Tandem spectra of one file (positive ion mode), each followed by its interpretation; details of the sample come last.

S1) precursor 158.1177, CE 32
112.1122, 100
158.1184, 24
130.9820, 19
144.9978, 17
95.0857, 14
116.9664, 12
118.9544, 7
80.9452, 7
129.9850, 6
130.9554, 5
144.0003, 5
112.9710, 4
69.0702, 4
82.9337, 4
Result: Likely formula C8H15NO2 ([M+H]+, ion C8H16NO2+). (p = 0.83) The spectrum may be mixed. RT 307 s.
Possible structures for C8H15NO2 [M+H]+ (probability): 2-aminooct-5-enoic acid, CCC=CCCC(N)C(=O)O (44%); 5-propylpyrrolidine-2-carboxylic acid, CCCC1CCC(C(=O)O)N1 (4%); other (52%)
Peak formulas, by exact mass: 69.0702 = C5H9+ (C3H7NO2 lost); 95.0857 = C7H11+ (CH5NO2 lost); 112.1122 = C7H14N+ (CH2O2 lost); 158.1184 = C8H16NO2+ precursor

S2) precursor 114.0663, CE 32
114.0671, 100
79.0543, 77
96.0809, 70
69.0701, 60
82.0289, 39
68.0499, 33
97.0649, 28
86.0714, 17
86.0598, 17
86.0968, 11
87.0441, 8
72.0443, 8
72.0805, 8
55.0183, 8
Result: The ion is C4H8N3O+. A better scan would help confirm this. The spectrum may be mixed. RT 307 s.

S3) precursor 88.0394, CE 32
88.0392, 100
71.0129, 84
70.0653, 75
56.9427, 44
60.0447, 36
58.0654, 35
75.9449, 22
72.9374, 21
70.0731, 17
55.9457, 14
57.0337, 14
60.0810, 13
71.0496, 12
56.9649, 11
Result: Likely formula C3H5NO2 ([M+H]+, ion C3H6NO2+). The spectrum may be mixed. RT 308 s.

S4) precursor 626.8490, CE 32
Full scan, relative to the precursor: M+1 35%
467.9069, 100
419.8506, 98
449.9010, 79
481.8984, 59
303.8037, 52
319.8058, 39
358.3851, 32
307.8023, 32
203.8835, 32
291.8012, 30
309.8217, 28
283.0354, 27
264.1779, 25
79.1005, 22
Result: Reads as inorganic or metal-containing ion. (p = 0.80). RT 308 s.

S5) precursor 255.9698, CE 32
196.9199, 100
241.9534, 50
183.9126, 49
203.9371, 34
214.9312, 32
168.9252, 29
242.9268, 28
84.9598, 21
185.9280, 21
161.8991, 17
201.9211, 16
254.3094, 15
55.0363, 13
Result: Reads as inorganic or metal-containing ion. (p = 0.80) The spectrum may be mixed. RT 308 s.

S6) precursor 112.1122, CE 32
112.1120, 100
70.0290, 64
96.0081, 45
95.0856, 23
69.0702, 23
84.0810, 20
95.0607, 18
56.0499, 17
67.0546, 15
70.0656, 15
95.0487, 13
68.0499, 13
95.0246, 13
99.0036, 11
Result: Best ion formula, uncertain: C7H14N+. Possibly formed in the source. The spectrum may be mixed. RT 309 s.

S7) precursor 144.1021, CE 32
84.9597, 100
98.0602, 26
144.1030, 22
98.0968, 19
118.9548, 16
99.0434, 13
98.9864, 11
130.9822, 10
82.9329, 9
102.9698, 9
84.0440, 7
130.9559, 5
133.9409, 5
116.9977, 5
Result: The ion is C7H14NO2+. The spectrum may be mixed. RT 309 s.

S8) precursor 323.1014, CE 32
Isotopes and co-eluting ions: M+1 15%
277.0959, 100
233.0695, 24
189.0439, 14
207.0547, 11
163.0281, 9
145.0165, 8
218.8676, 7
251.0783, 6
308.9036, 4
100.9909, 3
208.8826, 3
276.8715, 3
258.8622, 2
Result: Reads as metal adduct ion. (p = 0.51). RT 312 s.

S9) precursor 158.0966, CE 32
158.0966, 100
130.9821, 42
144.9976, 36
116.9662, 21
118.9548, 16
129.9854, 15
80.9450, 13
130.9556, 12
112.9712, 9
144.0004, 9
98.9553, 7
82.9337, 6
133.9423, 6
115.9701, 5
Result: Best ion formula, uncertain: C11H12N+. This spectrum alone may not be enough to confirm it. Some main peaks are unassigned, so the spectrum may be mixed. The spectrum may be mixed. RT 313 s.

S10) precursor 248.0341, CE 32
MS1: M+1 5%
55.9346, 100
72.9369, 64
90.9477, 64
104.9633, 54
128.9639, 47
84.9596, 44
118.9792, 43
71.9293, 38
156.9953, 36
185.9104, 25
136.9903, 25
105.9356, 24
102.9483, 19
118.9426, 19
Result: Reads as inorganic or metal-containing ion. (p = 0.80). RT 315 s.

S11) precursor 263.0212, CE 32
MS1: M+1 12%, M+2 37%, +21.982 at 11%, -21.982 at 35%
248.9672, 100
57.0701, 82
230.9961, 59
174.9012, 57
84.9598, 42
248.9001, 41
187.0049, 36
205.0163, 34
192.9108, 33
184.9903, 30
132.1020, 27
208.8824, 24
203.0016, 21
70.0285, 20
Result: Precursor loses CH4O to 230.9961. Low-mass fragments fit 70.0285 C3H4NO+, 57.0701 C4H9+. RT 315 s.

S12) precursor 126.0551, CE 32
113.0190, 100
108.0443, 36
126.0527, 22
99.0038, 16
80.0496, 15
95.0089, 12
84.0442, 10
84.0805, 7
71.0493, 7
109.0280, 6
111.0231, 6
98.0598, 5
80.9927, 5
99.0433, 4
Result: Best ion formula, uncertain: C6H8NO2+. Some main peaks are unassigned, so the spectrum may be mixed. The spectrum may be mixed. RT 315 s.

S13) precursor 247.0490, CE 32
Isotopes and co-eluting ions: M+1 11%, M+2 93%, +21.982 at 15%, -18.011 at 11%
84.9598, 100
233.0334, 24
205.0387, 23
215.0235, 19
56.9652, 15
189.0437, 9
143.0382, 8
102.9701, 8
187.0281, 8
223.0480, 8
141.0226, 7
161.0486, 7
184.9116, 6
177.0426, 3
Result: Probably not a sample metabolite as such: calcium adduct ion, CaC8H15O6+. (p = 0.76). RT 315 s.

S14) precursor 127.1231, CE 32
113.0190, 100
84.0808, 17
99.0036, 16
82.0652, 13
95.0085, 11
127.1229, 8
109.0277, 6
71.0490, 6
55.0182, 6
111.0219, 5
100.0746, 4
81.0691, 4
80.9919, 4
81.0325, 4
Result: Best ion formula, uncertain: C7H15N2+. This spectrum alone may not be enough to confirm it. The spectrum may be mixed. RT 315 s.

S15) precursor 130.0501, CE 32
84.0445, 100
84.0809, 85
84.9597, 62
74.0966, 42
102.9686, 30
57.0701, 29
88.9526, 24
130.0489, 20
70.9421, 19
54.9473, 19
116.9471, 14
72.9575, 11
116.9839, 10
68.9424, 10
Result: Likely glutamic acid, NC(CCC(=O)O)C(=O)O (C5H9NO4, [M+H-H2O]+). The spectrum may be mixed. RT 315 s.

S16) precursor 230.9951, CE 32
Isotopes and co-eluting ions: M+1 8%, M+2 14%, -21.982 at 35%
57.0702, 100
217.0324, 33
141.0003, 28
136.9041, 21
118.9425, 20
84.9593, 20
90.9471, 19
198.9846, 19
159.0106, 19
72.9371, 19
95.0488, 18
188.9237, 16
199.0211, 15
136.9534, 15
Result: No confident match or formula. RT 316 s.

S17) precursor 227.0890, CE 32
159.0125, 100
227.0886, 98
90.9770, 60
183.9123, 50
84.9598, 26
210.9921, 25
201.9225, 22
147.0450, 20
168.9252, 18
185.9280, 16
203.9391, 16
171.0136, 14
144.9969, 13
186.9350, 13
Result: Reads as inorganic or metal-containing ion. (p = 0.80) The spectrum may be mixed. RT 316 s.

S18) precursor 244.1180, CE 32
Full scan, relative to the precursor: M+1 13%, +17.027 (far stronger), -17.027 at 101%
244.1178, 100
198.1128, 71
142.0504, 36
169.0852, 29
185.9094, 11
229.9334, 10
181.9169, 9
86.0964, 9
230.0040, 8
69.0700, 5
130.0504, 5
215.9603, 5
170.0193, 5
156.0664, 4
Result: Likely formula C11H17NO5 ([M+H]+, ion C11H18NO5+). (p = 0.81). RT 317 s.
Possible structures for C11H17NO5 [M+H]+ (probability): CC(C)CC(C(=O)O)N1CC(C(=O)O)CC1=O (37%); CCC(C)C(C(=O)O)N1CC(C(=O)O)CC1=O (5%); other (58%)
Peak formulas, by exact mass: 69.0700 = C5H9+; 86.0964 = C5H12N+; 130.0504 = C5H8NO3+; 142.0504 = C6H8NO3+; 156.0664 = C7H10NO3+ (C4H8O2 lost); 169.0852 = C9H13O3+ (C2H5NO2 lost); 198.1128 = C10H16NO3+ (CH2O2 lost); 244.1178 = C11H18NO5+ precursor

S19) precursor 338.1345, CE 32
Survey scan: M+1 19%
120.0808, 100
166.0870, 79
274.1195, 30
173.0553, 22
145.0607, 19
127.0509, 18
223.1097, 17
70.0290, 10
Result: Tentatively Asp-Gly-Phe, NC(CC(=O)O)C(=O)NCC(=O)NC(Cc1ccccc1)C(=O)O or a related isomer (C15H19N3O6, [M+H]+). (p = 0.63). RT 317 s.
Possible structures for C15H19N3O6 [M+H]+ (probability): Asp-Gly-Phe, NC(CC(=O)O)C(=O)NCC(=O)NC(Cc1ccccc1)C(=O)O (63%); other (37%)
Peak formulas, by exact mass: 70.0290 = C3H4NO+; 120.0808 = C8H10N+; 127.0509 = C5H7N2O2+; 145.0607 = C5H9N2O3+; 166.0870 = C9H12NO2+; 173.0553 = C6H9N2O4+; 223.1097 = C14H13N3+•; 274.1195 = C14H16N3O3+ (CH2O2 + H2O lost)

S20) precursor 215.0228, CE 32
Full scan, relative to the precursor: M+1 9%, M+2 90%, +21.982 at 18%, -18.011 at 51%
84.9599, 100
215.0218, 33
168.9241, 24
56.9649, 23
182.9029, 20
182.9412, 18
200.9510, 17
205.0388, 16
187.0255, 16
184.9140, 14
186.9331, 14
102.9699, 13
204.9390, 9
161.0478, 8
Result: Reads as inorganic or metal-containing ion. (p = 0.80). RT 317 s.

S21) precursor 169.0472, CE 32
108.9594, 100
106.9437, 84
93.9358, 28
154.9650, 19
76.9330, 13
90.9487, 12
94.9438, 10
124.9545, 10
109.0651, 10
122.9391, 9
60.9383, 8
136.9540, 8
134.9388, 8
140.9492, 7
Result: The ion is C6H10NaO4+. Another ion of the same compound would help confirm this. Some main peaks are unassigned, so the spectrum may be mixed. The spectrum may be mixed. RT 318 s.

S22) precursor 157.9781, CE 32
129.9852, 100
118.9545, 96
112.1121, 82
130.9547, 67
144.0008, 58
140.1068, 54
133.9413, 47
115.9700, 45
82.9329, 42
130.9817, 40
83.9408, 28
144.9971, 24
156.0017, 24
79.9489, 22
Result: Reads as inorganic or metal-containing ion. (p = 0.80) The spectrum may be mixed. RT 318 s.

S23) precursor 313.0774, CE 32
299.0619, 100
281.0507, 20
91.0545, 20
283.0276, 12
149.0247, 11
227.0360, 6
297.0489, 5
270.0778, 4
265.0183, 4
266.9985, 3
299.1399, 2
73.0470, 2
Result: Low-mass fragments fit 91.0545 C7H7+. Possible markers: 91.0545 (benzyl or tropylium). The spectrum may be mixed. RT 319 s.

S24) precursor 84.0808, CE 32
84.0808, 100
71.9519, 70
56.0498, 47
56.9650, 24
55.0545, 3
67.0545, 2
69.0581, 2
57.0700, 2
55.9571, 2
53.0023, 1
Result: The ion is C5H10N+. The spectrum may be mixed. RT 321 s.

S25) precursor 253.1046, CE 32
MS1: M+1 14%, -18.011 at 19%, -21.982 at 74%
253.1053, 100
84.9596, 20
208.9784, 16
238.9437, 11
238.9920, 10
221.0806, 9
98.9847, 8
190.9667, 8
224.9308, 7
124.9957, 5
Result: Reads as inorganic or metal-containing ion. (p = 0.80). RT 321 s.

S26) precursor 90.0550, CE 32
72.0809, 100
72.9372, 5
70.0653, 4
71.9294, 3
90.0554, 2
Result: The ion is C3H8NO2+. Some main peaks are unassigned, so the spectrum may be mixed. The spectrum may be mixed. RT 321 s.

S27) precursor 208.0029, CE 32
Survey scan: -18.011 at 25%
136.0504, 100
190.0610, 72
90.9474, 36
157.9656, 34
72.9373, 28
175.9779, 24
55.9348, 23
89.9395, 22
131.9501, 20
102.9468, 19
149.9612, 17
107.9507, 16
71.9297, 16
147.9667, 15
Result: Reads as inorganic or metal-containing ion. (p = 0.80). RT 322 s.

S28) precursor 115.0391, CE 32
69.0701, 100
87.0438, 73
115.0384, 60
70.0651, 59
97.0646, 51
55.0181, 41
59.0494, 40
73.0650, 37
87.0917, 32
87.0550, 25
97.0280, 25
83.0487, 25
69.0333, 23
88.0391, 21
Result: Precursor loses CO to 87.0438, C2H4O2 to 55.0181. Low-mass fragments fit 87.0438 C4H7O2+, 69.0333 C4H5O+, 59.0494 C3H7O+, 55.0181 C3H3O+. The spectrum may be mixed. RT 322 s.

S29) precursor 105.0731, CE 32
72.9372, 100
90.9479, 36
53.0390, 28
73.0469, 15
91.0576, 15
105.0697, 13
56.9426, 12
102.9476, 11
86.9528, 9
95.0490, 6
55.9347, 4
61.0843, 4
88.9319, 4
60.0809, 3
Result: No annotation. The spectrum may be mixed. RT 324 s.

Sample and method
Species: Homo sapiens
Instrument: Thermo Q Exactive HF-X Orbitrap
Sample: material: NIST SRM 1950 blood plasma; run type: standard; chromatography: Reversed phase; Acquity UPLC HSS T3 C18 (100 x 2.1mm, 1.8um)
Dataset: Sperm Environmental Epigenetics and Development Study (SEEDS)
